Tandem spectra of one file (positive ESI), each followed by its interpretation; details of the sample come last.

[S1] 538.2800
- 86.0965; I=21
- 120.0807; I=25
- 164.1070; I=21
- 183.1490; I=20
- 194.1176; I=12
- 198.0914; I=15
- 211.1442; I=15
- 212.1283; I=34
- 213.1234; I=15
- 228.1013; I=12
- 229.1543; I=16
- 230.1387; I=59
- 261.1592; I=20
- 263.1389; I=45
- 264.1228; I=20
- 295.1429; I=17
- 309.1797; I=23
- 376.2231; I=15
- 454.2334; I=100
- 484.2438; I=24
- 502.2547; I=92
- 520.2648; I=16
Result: Likely formula C26H39N3O9 ([M+H]+, ion C26H40N3O9+). Likely class: Carboxylic acids and derivatives. Confidence 0.84. tR 157 s.
Chance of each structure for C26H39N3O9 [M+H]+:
- CC(C)CC(NCC(=O)C(O)C(O)C(O)CO)C(=O)N1CCCC1C(=O)NC(Cc1ccccc1)C(=O)O (in silico) (0.11)
- CCC(C)C(NCC(=O)C(O)C(O)C(O)CO)C(=O)N1CCCC1C(=O)NC(Cc1ccccc1)C(=O)O (in silico) (0.05)
- something else (0.84)
Assigned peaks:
- 86.0965 C5H12N+
- 120.0807 C8H10N+
- 164.1070 C10H14NO+
- 183.1490 C10H19N2O+
- 194.1176 C11H16NO2+
- 198.0914 C13H12NO+
- 211.1442 C11H19N2O2+
- 212.1283 C11H18NO3+
- 213.1234 C10H17N2O3+
- 228.1013 C14H14NO2+
- 229.1543 C11H21N2O3+
- 230.1387 C11H20NO4+
- 261.1592 C15H21N2O2+
- 263.1389 C14H19N2O3+
- 264.1228 C14H18NO4+
- 295.1429 C18H19N2O2+
- 309.1797 C16H25N2O4+
- 376.2231 C20H30N3O4+
- 454.2334 C25H32N3O5+
- 484.2438 C26H34N3O6+
- 502.2547 C26H36N3O7+
- 520.2648 C26H38N3O8+

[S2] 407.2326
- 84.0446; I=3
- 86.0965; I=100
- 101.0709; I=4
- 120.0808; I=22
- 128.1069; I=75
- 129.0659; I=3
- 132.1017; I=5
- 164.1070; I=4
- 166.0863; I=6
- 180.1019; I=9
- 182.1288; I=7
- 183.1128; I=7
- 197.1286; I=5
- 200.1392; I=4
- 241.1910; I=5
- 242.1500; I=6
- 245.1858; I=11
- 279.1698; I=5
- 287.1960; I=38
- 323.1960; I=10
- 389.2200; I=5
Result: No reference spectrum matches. Candidate ion formulas, none certain: C17H35N4O5S+ (score 0.27, explains 100%). Low-mass fragments fit 120.0808 C8H10N+, 86.0965 C5H12N+. tR 148 s.

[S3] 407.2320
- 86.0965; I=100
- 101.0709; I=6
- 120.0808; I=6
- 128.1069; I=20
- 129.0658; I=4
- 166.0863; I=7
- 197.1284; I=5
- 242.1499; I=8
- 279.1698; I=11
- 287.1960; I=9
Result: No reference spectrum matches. Candidate ion formulas, none certain: C17H35N4O5S+ (score 0.31, explains 98%). Low-mass fragments fit 120.0808 C8H10N+, 101.0709 C4H9N2O+, 86.0965 C5H12N+. tR 152 s.

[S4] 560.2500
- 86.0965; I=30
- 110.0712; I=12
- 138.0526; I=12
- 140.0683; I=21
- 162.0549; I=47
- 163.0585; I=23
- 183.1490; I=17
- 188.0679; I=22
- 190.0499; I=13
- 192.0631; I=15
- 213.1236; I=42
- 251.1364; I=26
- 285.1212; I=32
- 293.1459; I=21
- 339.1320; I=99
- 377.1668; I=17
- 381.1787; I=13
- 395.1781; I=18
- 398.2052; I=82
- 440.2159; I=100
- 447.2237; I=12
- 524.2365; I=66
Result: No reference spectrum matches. Formula: undetermined. Low-mass fragments fit 86.0965 C5H12N+. tR 152 s.

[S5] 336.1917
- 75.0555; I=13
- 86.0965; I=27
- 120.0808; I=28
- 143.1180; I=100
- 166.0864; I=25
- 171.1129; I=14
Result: [M+H]+ of C17H25N3O4; a weak lead is Gly-Leu-Phe, CC(C)CC(NC(=O)CN)C(=O)NC(Cc1ccccc1)C(=O)O or something close to it. Confidence 0.52. tR 146 s.
Chance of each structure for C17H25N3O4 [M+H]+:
- Gly-Ile-Phe, CCC(C)C(NC(=O)CN)C(=O)NC(Cc1ccccc1)C(=O)O (0.22)
- Gly-Leu-Phe, CC(C)CC(NC(=O)CN)C(=O)NC(Cc1ccccc1)C(=O)O (0.19)
- something else (0.59)
Assigned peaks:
- 75.0555 C2H7N2O+
- 86.0965 C5H12N+
- 120.0808 C8H10N+
- 143.1180 C7H15N2O+
- 166.0864 C9H12NO2+
- 171.1129 C8H15N2O2+

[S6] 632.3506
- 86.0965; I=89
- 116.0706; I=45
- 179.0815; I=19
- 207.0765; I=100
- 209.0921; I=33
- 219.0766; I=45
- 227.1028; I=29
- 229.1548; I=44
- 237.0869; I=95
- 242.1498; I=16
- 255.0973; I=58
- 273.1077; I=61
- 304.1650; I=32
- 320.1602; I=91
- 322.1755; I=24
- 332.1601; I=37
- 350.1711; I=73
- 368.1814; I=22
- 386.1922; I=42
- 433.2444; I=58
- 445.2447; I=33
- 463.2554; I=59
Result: Likely formula C28H49N5O11 ([M+H]+, ion C28H50N5O11+). This scan alone may not settle the call. Confidence 0.76. tR 148 s.
Assigned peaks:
- 86.0965 C5H12N+
- 116.0706 C5H10NO2+
- 179.0815 C9H11N2O2+
- 207.0765 C10H11N2O3+
- 209.0921 C10H13N2O3+
- 219.0766 C11H11N2O3+
- 227.1028 C10H15N2O4+
- 229.1548 C11H21N2O3+
- 237.0869 C11H13N2O4+
- 242.1498 C11H20N3O3+
- 255.0973 C11H15N2O5+
- 273.1077 C11H17N2O6+
- 304.1650 C16H22N3O3+
- 320.1602 C16H22N3O4+
- 322.1755 C16H24N3O4+
- 332.1601 C17H22N3O4+
- 350.1711 C17H24N3O5+
- 368.1814 C17H26N3O6+
- 386.1922 C17H28N3O7+
- 433.2444 C21H37O9+
- 445.2447 C22H37O9+
- 463.2554 C22H39O10+

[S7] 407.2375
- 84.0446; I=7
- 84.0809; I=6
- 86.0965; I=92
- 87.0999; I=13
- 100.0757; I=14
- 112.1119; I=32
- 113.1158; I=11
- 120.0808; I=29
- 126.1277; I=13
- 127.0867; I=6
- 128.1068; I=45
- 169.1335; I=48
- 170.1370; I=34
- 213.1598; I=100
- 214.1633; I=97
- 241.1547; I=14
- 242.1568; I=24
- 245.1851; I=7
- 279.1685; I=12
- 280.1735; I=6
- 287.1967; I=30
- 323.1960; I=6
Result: Ion formula probably C21H32N3O5+. The selected precursor is its M+1 isotope peak. Confidence 0.56. tR 157 s.

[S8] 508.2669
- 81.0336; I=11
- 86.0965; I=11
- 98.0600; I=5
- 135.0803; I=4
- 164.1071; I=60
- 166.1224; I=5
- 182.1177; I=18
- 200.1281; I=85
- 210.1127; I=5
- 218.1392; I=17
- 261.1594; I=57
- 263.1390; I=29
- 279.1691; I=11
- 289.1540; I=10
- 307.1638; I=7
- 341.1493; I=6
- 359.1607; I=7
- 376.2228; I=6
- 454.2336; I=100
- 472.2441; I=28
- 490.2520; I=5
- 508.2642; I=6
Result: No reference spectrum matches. Formula: undetermined. Neutral losses: 2 H2O to 472.2441, 3 H2O to 454.2336. Low-mass fragments fit 86.0965 C5H12N+. tR 155 s.

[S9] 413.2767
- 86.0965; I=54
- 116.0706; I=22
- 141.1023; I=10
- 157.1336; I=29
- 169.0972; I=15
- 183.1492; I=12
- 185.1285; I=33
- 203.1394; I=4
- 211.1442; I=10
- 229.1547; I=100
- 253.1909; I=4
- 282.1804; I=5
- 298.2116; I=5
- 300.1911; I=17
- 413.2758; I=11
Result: [M+H]+ of C20H36N4O5; a weak lead is CCC(C)C(N)C(=O)NC(CC(C)C)C(=O)NC(C)C(=O)N1CCCC1C(=O)O or something close to it. Likely class: Polypeptides. Confidence 0.51. tR 147 s.
Assigned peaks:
- 86.0965 C5H12N+
- 116.0706 C5H10NO2+
- 141.1023 C7H13N2O+
- 157.1336 C8H17N2O+
- 169.0972 C8H13N2O2+
- 183.1492 C10H19N2O+
- 185.1285 C9H17N2O2+
- 211.1442 C11H19N2O2+
- 229.1547 C11H21N2O3+
- 282.1804 C14H24N3O3+
- 298.2116 C15H28N3O3+
- 300.1911 C14H26N3O4+
- 413.2758 precursor

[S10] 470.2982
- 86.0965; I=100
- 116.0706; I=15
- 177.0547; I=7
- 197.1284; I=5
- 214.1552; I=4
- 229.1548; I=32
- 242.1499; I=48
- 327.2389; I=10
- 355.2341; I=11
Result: Likely formula C22H39N5O6 ([M+H]+, ion C22H40N5O6+). Confidence 0.78. tR 152 s.
Assigned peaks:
- 86.0965 C5H12N+
- 116.0706 C5H10NO2+
- 177.0547 C10H9O3+
- 197.1284 C10H17N2O2+
- 214.1552 C10H20N3O2+
- 229.1548 C11H21N2O3+
- 242.1499 C11H20N3O3+
- 327.2389 C16H31N4O3+
- 355.2341 C17H31N4O4+

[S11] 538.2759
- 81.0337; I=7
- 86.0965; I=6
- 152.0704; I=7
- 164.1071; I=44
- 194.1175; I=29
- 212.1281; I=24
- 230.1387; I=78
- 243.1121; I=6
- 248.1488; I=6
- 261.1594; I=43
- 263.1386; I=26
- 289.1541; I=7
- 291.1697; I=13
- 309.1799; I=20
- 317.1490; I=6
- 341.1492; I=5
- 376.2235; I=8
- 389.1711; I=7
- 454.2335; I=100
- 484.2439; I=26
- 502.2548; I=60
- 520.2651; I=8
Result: Likely formula C26H39N3O9 ([M+H]+, ion C26H40N3O9+). Likely class: Carboxylic acids and derivatives. Confidence 0.87. tR 152 s.
Chance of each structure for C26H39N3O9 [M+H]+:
- CC(C)CC(NCC(=O)C(O)C(O)C(O)CO)C(=O)N1CCCC1C(=O)NC(Cc1ccccc1)C(=O)O (in silico) (0.11)
- CCC(C)C(NCC(=O)C(O)C(O)C(O)CO)C(=O)N1CCCC1C(=O)NC(Cc1ccccc1)C(=O)O (in silico) (0.05)
- something else (0.84)
Assigned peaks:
- 81.0337 C5H5O+
- 86.0965 C5H12N+
- 152.0704 C8H10NO2+
- 164.1071 C10H14NO+
- 194.1175 C11H16NO2+
- 212.1281 C11H18NO3+
- 230.1387 C11H20NO4+
- 243.1121 C14H15N2O2+
- 248.1488 C11H22NO5+
- 261.1594 C15H21N2O2+
- 263.1386 C14H19N2O3+
- 289.1541 C16H21N2O3+
- 291.1697 C16H23N2O3+
- 309.1799 C16H25N2O4+
- 317.1490 C17H21N2O4+
- 376.2235 C20H30N3O4+
- 389.1711 C20H25N2O6+
- 454.2335 C25H32N3O5+
- 484.2439 C26H34N3O6+
- 502.2548 C26H36N3O7+
- 520.2651 C26H38N3O8+

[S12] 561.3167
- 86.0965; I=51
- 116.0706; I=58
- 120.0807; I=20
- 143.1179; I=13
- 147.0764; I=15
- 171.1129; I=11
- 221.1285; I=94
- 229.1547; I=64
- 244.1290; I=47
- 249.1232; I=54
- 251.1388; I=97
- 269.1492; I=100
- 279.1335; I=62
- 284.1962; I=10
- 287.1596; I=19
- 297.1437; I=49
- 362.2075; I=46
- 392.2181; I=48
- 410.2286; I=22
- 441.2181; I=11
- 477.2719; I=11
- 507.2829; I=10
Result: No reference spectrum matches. Candidate ion formulas, none certain: C30H45N2O8+ (score 0.10, explains 97%). Neutral losses: 3 H2O to 507.2829. Low-mass fragments fit 120.0807 C8H10N+, 116.0706 C5H10NO2+, 86.0965 C5H12N+. tR 147 s.

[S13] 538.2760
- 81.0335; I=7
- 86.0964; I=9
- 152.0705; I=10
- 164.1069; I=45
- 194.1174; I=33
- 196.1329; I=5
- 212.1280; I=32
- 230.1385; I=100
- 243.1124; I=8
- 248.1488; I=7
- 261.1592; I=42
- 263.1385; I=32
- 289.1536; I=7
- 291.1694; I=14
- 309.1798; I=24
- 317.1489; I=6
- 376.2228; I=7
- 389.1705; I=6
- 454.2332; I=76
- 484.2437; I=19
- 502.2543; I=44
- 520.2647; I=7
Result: Likely formula C26H39N3O9 ([M+H]+, ion C26H40N3O9+). Likely class: Carboxylic acids and derivatives. Confidence 0.87. tR 146 s.
Chance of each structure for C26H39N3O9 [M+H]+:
- CC(C)CC(NCC(=O)C(O)C(O)C(O)CO)C(=O)N1CCCC1C(=O)NC(Cc1ccccc1)C(=O)O (in silico) (0.11)
- CCC(C)C(NCC(=O)C(O)C(O)C(O)CO)C(=O)N1CCCC1C(=O)NC(Cc1ccccc1)C(=O)O (in silico) (0.05)
- something else (0.84)
Assigned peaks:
- 81.0335 C5H5O+
- 86.0964 C5H12N+
- 152.0705 C8H10NO2+
- 164.1069 C10H14NO+
- 194.1174 C11H16NO2+
- 196.1329 C11H18NO2+
- 212.1280 C11H18NO3+
- 230.1385 C11H20NO4+
- 243.1124 C14H15N2O2+
- 248.1488 C11H22NO5+
- 261.1592 C15H21N2O2+
- 263.1385 C14H19N2O3+
- 289.1536 C16H21N2O3+
- 291.1694 C16H23N2O3+
- 309.1798 C16H25N2O4+
- 317.1489 C17H21N2O4+
- 376.2228 C20H30N3O4+
- 389.1705 C20H25N2O6+
- 454.2332 C25H32N3O5+
- 484.2437 C26H34N3O6+
- 502.2543 C26H36N3O7+
- 520.2647 C26H38N3O8+

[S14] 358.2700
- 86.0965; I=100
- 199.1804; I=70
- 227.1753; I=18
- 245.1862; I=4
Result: Likely formula C18H35N3O4 ([M+H]+, ion C18H36N3O4+). Confidence 0.99. tR 158 s.
Chance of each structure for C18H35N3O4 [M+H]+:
- Leu-leu-leu, CC(C)CC(N)C(=O)NC(CC(C)C)C(=O)NC(CC(C)C)C(=O)O (0.15)
- Ile-Ile-Ile, CCC(C)C(N)C(=O)NC(C(=O)NC(C(=O)O)C(C)CC)C(C)CC (0.04)
- something else (0.81)
Assigned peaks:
- 86.0965 C5H12N+
- 199.1804 C11H23N2O+
- 227.1753 C12H23N2O2+
- 245.1862 C12H25N2O3+

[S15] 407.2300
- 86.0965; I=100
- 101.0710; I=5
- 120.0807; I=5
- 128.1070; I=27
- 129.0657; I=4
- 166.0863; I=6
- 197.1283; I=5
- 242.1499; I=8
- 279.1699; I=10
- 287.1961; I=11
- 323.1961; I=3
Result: Ion formula probably C20H31N4O5+. This scan alone may not settle the call. Confidence 0.72. tR 154 s.
Chance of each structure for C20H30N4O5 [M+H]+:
- Gln-Leu-Phe, CC(C)CC(NC(=O)C(N)CCC(N)=O)C(=O)NC(Cc1ccccc1)C(=O)O (0.27)
- Gln-Ile-Phe, CCC(C)C(NC(=O)C(N)CCC(N)=O)C(=O)NC(Cc1ccccc1)C(=O)O (0.07)
- something else (0.66)
Assigned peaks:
- 86.0965 C5H12N+
- 101.0710 C4H9N2O+
- 120.0807 C8H10N+
- 128.1070 C7H14NO+
- 129.0657 C5H9N2O2+
- 166.0863 C9H12NO2+
- 197.1283 C10H17N2O2+
- 242.1499 C11H20N3O3+
- 279.1699 C15H23N2O3+
- 287.1961 C14H27N2O4+

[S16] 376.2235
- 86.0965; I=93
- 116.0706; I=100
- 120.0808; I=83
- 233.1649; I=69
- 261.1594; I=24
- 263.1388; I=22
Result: [M+H]+ of C20H29N3O4; a weak lead is Leu-Phe-Pro, CC(C)CC(N)C(=O)NC(Cc1ccccc1)C(=O)N1CCCC1C(=O)O or something close to it. Likely class: Carboxylic acids and derivatives. Confidence 0.52. tR 146 s.
Chance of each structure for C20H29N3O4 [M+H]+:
- Leu-Phe-Pro, CC(C)CC(N)C(=O)NC(Cc1ccccc1)C(=O)N1CCCC1C(=O)O (0.25)
- Ile-Phe-Pro, CCC(C)C(N)C(=O)NC(Cc1ccccc1)C(=O)N1CCCC1C(=O)O (0.09)
- Phe-Leu-Pro, CC(C)CC(NC(=O)C(N)Cc1ccccc1)C(=O)N1CCCC1C(=O)O (0.04)
- Phe-Ile-Pro, CCC(C)C(NC(=O)C(N)Cc1ccccc1)C(=O)N1CCCC1C(=O)O (0.04)
- something else (0.58)
Assigned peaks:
- 86.0965 C5H12N+
- 116.0706 C5H10NO2+
- 120.0808 C8H10N+
- 233.1649 C14H21N2O+
- 261.1594 C15H21N2O2+
- 263.1388 C14H19N2O3+

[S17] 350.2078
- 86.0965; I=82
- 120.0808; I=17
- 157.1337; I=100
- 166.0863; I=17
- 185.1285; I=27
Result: [M+H]+ of C18H27N3O4; probably Ile-Ala-Phe, CCC(C)C(N)C(=O)NC(C)C(=O)NC(Cc1ccccc1)C(=O)O or a near isomer. Likely class: Polypeptides. Confidence 0.73. tR 145 s.
Chance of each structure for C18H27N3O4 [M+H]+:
- Ile-Ala-Phe, CCC(C)C(N)C(=O)NC(C)C(=O)NC(Cc1ccccc1)C(=O)O (0.73)
- Leu-Ala-Phe, CC(C)CC(N)C(=O)NC(C)C(=O)NC(Cc1ccccc1)C(=O)O (0.06)
- something else (0.21)
Assigned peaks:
- 86.0965 C5H12N+
- 120.0808 C8H10N+
- 157.1337 C8H17N2O+
- 166.0863 C9H12NO2+
- 185.1285 C9H17N2O2+

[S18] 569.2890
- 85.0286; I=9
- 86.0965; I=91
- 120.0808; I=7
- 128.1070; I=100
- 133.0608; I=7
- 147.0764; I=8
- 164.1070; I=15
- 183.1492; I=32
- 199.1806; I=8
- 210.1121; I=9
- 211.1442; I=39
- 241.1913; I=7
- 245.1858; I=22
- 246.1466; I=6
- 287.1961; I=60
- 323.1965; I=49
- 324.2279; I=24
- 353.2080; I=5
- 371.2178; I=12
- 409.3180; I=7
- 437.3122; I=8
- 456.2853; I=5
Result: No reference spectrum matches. Formula: undetermined. Neutral losses: C12H20O10 to 245.1858. Low-mass fragments fit 120.0808 C8H10N+, 86.0965 C5H12N+, 85.0286 C4H5O2+. tR 153 s.

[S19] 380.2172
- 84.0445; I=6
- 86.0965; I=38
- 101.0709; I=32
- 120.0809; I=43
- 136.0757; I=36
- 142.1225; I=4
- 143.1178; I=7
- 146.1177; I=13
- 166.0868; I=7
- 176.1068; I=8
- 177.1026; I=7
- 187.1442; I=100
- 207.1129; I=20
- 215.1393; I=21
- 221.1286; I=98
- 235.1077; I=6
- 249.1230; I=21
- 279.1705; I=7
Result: Likely formula C19H29N3O5 ([M+H]+, ion C19H30N3O5+). Likely class: Polypeptides. Confidence 0.98. tR 148 s.
Chance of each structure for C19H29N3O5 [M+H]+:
- Thr-Phe-Ile, CCC(C)C(NC(=O)C(Cc1ccccc1)NC(=O)C(N)C(C)O)C(=O)O (0.16)
- Thr-Phe-Leu, CC(C)CC(NC(=O)C(Cc1ccccc1)NC(=O)C(N)C(C)O)C(=O)O (0.05)
- something else (0.79)
Assigned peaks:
- 84.0445 C4H6NO+
- 86.0965 C5H12N+
- 101.0709 C4H9N2O+
- 120.0809 C8H10N+
- 136.0757 C8H10NO+
- 142.1225 C8H16NO+
- 143.1178 C7H15N2O+
- 146.1177 C7H16NO2+
- 166.0868 C9H12NO2+
- 176.1068 C11H14NO+
- 177.1026 C10H13N2O+
- 187.1442 C9H19N2O2+
- 207.1129 C11H15N2O2+
- 215.1393 C10H19N2O3+
- 221.1286 C12H17N2O2+
- 235.1077 C12H15N2O3+
- 249.1230 C13H17N2O3+
- 279.1705 C15H23N2O3+

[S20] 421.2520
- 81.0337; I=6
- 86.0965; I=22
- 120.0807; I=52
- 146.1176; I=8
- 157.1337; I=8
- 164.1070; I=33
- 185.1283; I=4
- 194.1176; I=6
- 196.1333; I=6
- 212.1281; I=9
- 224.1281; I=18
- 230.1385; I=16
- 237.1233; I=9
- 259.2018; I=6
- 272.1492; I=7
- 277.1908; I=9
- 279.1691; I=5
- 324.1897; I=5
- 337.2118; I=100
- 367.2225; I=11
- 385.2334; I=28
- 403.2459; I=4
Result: Ion formula probably C19H37N2O8+. Confidence 0.56. tR 151 s.
Chance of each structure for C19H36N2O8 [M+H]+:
- COC(=O)C(CC(C)C)NC(=O)C(CC(C)C)NCC(=O)C(O)C(O)C(O)CO (in silico) (0.15)
- something else (0.85)
Assigned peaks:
- 81.0337 C5H5O+
- 86.0965 C5H12N+
- 120.0807 C8H10N+
- 146.1176 C7H16NO2+
- 157.1337 C8H17N2O+
- 164.1070 C10H14NO+
- 194.1176 C11H16NO2+
- 196.1333 C11H18NO2+
- 212.1281 C11H18NO3+
- 224.1281 C12H18NO3+
- 230.1385 C11H20NO4+
- 259.2018 C13H27N2O3+
- 272.1492 C13H22NO5+
- 277.1908 C16H25N2O2+
- 337.2118 C18H29N2O4+
- 367.2225 C19H31N2O5+
- 385.2334 C19H33N2O6+
- 403.2459 C19H35N2O7+

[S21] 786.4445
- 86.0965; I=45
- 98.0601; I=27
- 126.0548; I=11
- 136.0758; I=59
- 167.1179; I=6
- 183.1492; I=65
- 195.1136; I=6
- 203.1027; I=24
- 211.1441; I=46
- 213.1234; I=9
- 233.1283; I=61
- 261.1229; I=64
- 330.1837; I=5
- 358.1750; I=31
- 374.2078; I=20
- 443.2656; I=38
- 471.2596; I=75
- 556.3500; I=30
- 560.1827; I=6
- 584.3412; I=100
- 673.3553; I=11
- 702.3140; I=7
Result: Ion formula probably C39H60N7O10+. Confidence 0.58. tR 158 s.
Assigned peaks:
- 86.0965 C5H12N+
- 98.0601 C5H8NO+
- 126.0548 C6H8NO2+
- 136.0758 C8H10NO+
- 167.1179 C9H15N2O+
- 183.1492 C10H19N2O+
- 195.1136 C10H15N2O2+
- 211.1441 C11H19N2O2+
- 213.1234 C10H17N2O3+
- 233.1283 C13H17N2O2+
- 261.1229 C14H17N2O3+

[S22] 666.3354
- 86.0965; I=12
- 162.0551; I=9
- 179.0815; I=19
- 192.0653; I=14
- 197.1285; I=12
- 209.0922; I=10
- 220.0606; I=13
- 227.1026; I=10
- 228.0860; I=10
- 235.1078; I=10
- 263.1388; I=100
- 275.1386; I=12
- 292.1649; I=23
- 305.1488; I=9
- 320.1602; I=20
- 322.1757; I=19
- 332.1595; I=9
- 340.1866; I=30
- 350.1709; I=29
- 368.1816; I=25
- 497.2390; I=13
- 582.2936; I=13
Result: Ion formula probably C31H48N5O11+. This scan alone may not settle the call. Confidence 0.72. tR 156 s.
Assigned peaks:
- 86.0965 C5H12N+
- 162.0551 C9H8NO2+
- 179.0815 C9H11N2O2+
- 192.0653 C10H10NO3+
- 197.1285 C10H17N2O2+
- 209.0922 C10H13N2O3+
- 227.1026 C10H15N2O4+
- 228.0860 C10H14NO5+
- 235.1078 C12H15N2O3+
- 263.1388 C14H19N2O3+
- 275.1386 C15H19N2O3+
- 292.1649 C15H22N3O3+
- 305.1488 C16H21N2O4+
- 320.1602 C16H22N3O4+
- 322.1757 C16H24N3O4+
- 332.1595 C17H22N3O4+
- 340.1866 C16H26N3O5+
- 350.1709 C17H24N3O5+
- 368.1816 C17H26N3O6+
- 497.2390 C25H37O10+

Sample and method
Source: Zea mays, Bacillus subtilis
Acquired on: Q-Exactive
Preparation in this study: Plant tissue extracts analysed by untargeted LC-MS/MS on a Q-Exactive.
Sample metadata: time: time point T2; material: seed
Title: Corn Time Laps II
MassIVE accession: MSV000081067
